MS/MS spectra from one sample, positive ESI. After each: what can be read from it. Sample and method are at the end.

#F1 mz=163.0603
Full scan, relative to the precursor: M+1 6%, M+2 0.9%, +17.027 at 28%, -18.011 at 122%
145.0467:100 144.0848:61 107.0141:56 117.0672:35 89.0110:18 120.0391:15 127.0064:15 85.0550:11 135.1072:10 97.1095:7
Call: Ion formula probably C6H11O5+. Another ion of the same compound would help confirm this. RT = 441 s Collision energy 35.

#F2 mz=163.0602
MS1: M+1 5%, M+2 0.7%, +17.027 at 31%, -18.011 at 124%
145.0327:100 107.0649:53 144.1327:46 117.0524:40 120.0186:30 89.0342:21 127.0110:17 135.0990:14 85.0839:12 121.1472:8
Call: Ion formula probably C6H11O5+. Another ion of the same compound would help confirm this. Much of the strong signal is not assigned to this ion. RT = 447 s Collision energy 35.

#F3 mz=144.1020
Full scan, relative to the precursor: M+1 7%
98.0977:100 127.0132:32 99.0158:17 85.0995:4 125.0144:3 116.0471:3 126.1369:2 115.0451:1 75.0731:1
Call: Ion formula probably C7H14NO2+. (p = 0.89). RT = 436 s Collision energy 35.
Peak formulas, by exact mass: 98.0977 C6H12N+

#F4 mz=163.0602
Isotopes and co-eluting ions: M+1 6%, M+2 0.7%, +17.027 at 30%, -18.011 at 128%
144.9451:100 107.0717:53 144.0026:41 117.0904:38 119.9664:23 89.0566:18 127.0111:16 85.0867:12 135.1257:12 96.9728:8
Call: Ion formula probably C6H11O5+. Another ion of the same compound would help confirm this. Much of the strong signal is not assigned to this ion. RT = 445 s Collision energy 35.

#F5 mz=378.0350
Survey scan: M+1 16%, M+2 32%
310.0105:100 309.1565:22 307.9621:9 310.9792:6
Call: Reads as inorganic or metal-containing ion. This scan alone may not settle the call. (p = 0.78). RT = 452 s Collision energy 35.

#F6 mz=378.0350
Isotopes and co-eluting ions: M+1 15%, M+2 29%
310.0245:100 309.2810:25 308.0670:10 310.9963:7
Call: Reads as inorganic or metal-containing ion. This scan alone may not settle the call. (p = 0.78). RT = 438 s Collision energy 35.

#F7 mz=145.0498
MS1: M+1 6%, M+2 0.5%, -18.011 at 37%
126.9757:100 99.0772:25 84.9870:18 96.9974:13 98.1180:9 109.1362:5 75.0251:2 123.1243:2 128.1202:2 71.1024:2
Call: Ion formula probably C6H9O4+. This scan alone may not settle the call. Much of the strong signal is not assigned to this ion. RT = 449 s Collision energy 35.

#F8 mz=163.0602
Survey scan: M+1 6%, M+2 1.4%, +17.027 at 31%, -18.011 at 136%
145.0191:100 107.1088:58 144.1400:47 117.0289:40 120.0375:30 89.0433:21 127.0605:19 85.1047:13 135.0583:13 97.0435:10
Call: Ion formula probably C6H11O5+. Another ion of the same compound would help confirm this. Much of the strong signal is not assigned to this ion. RT = 452 s Collision energy 35.

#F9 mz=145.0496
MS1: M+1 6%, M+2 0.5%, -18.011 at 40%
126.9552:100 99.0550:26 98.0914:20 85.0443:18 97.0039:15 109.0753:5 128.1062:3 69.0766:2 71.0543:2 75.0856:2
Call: Ion formula probably C6H9O4+. This scan alone may not settle the call. Much of the strong signal is not assigned to this ion. RT = 443 s Collision energy 35.

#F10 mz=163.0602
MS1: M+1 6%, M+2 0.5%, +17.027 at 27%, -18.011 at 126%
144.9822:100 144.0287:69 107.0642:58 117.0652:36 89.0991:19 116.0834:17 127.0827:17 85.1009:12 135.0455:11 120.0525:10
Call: Ion formula probably C6H11O5+. Another ion of the same compound would help confirm this. Much of the strong signal is not assigned to this ion. RT = 439 s Collision energy 35.

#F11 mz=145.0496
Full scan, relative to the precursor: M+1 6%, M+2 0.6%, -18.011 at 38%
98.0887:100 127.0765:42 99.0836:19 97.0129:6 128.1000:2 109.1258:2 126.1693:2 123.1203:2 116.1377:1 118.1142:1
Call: Ion formula probably C6H9O4+. This scan alone may not settle the call. Much of the strong signal is not assigned to this ion. RT = 434 s Collision energy 35.

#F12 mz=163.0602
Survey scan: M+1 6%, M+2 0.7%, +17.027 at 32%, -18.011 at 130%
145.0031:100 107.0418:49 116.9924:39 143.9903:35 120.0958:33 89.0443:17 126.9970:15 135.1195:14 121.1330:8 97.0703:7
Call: Ion formula probably C6H11O5+. Another ion of the same compound would help confirm this. Much of the strong signal is not assigned to this ion. RT = 454 s Collision energy 35.

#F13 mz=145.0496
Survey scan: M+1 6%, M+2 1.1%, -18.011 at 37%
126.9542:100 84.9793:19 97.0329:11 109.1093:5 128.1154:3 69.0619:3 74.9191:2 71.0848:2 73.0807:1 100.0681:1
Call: Ion formula probably C6H9O4+. This scan alone may not settle the call. Much of the strong signal is not assigned to this ion. RT = 451 s Collision energy 35.

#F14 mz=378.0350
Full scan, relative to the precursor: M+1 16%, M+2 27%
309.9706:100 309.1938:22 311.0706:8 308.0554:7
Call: Reads as inorganic or metal-containing ion. This scan alone may not settle the call. (p = 0.78). RT = 448 s Collision energy 35.

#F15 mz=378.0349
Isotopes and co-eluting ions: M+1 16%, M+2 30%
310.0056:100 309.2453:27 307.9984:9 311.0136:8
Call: Reads as inorganic or metal-containing ion. This scan alone may not settle the call. (p = 0.78). RT = 440 s Collision energy 35.

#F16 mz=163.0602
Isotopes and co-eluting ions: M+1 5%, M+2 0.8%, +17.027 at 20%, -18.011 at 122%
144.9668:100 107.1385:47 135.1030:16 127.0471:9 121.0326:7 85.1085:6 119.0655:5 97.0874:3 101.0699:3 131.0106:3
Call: Ion formula probably C6H11O5+. Another ion of the same compound would help confirm this. Much of the strong signal is not assigned to this ion. RT = 435 s Collision energy 35.

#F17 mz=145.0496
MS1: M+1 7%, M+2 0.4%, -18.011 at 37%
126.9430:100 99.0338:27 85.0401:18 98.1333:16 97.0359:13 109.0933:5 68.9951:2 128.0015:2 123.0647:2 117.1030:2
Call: Ion formula probably C6H9O4+. This scan alone may not settle the call. Much of the strong signal is not assigned to this ion. RT = 445 s Collision energy 35.

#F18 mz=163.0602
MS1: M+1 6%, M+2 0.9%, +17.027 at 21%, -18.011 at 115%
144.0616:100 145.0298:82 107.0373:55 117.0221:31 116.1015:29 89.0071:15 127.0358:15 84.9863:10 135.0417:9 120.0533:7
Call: Ion formula probably C6H11O5+. Another ion of the same compound would help confirm this. Much of the strong signal is not assigned to this ion. RT = 436 s Collision energy 35.

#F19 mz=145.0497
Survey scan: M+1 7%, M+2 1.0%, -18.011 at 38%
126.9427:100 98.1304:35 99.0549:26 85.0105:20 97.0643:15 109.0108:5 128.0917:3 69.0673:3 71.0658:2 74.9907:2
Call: Ion formula probably C6H9O4+. This scan alone may not settle the call. Much of the strong signal is not assigned to this ion. RT = 441 s Collision energy 35.

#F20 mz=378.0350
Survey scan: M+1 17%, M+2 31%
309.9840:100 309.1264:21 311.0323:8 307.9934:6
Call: Reads as inorganic or metal-containing ion. This scan alone may not settle the call. (p = 0.78). RT = 446 s Collision energy 35.

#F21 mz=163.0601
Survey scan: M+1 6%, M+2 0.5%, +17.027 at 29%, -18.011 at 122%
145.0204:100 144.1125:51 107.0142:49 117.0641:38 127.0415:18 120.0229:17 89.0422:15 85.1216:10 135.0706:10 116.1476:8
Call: Ion formula probably C6H11O5+. Another ion of the same compound would help confirm this. Much of the strong signal is not assigned to this ion. RT = 443 s Collision energy 35.

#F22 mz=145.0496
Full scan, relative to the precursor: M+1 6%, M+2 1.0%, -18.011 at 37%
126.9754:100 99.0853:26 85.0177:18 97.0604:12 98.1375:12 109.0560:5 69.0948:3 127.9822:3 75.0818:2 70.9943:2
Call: Ion formula probably C6H9O4+. This scan alone may not settle the call. Much of the strong signal is not assigned to this ion. RT = 447 s Collision energy 35.

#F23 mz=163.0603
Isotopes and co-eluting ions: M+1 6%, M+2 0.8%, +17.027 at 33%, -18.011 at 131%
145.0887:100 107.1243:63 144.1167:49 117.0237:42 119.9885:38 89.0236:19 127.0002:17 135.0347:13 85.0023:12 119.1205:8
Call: Ion formula probably C6H11O5+. Another ion of the same compound would help confirm this. Much of the strong signal is not assigned to this ion. RT = 449 s Collision energy 35.

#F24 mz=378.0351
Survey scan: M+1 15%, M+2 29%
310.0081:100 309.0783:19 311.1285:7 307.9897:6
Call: Reads as inorganic or metal-containing ion. This scan alone may not settle the call. (p = 0.78). RT = 442 s Collision energy 35.

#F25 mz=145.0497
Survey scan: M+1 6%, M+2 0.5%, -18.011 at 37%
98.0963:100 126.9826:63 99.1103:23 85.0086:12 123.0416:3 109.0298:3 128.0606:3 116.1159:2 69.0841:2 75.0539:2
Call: Ion formula probably C6H9O4+. This scan alone may not settle the call. Much of the strong signal is not assigned to this ion. RT = 435 s Collision energy 35.

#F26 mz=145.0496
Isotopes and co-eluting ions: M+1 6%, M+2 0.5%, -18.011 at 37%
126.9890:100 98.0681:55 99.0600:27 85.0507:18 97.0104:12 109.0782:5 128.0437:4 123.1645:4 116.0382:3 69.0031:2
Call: Ion formula probably C6H9O4+. This scan alone may not settle the call. Much of the strong signal is not assigned to this ion. RT = 439 s Collision energy 35.

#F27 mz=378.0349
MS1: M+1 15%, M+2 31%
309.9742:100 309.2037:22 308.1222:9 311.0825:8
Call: Reads as inorganic or metal-containing ion. This scan alone may not settle the call. (p = 0.78). RT = 444 s Collision energy 35.

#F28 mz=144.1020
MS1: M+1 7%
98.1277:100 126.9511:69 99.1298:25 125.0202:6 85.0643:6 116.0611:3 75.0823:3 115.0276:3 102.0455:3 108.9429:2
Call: Ion formula probably C7H14NO2+. This scan alone may not settle the call. Much of the strong signal is not assigned to this ion. RT = 438 s Collision energy 35.

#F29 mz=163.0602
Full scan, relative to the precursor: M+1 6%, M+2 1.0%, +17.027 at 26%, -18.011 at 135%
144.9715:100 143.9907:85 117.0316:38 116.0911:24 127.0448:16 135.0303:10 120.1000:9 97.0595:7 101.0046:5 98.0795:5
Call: Ion formula probably C6H11O5+. Another ion of the same compound would help confirm this. Much of the strong signal is not assigned to this ion. RT = 438 s Collision energy 35.

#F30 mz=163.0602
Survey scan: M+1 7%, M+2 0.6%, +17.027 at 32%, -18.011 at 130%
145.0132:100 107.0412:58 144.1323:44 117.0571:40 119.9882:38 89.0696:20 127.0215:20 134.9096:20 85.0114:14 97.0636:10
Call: Ion formula probably C6H11O5+. Another ion of the same compound would help confirm this. Much of the strong signal is not assigned to this ion. RT = 456 s Collision energy 35.

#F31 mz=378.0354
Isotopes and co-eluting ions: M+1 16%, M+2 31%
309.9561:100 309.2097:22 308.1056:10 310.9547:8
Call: Reads as inorganic or metal-containing ion. (p = 0.80). RT = 450 s Collision energy 35.

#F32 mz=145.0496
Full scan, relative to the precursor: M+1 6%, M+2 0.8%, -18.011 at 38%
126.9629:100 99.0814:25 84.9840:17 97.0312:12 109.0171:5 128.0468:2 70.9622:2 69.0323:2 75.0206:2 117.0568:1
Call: Ion formula probably C6H9O4+. This scan alone may not settle the call. Much of the strong signal is not assigned to this ion. RT = 455 s Collision energy 35.

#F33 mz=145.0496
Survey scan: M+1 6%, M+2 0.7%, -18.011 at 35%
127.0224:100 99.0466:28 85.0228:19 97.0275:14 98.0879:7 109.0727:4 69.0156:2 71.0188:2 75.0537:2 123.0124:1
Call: Ion formula probably C6H9O4+. This scan alone may not settle the call. Much of the strong signal is not assigned to this ion. RT = 453 s Collision energy 35.

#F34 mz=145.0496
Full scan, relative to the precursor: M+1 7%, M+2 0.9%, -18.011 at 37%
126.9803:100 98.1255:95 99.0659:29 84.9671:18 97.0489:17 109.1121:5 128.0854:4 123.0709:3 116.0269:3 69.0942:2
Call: Ion formula probably C6H9O4+. This scan alone may not settle the call. Much of the strong signal is not assigned to this ion. RT = 437 s Collision energy 35.

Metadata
Listed for the study as a whole: Jatropha curcas, blank sample
MS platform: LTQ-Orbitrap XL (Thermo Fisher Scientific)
This injection: organism: Jatropha curcas; dev stage: stage 3; tissue: fruit
Project: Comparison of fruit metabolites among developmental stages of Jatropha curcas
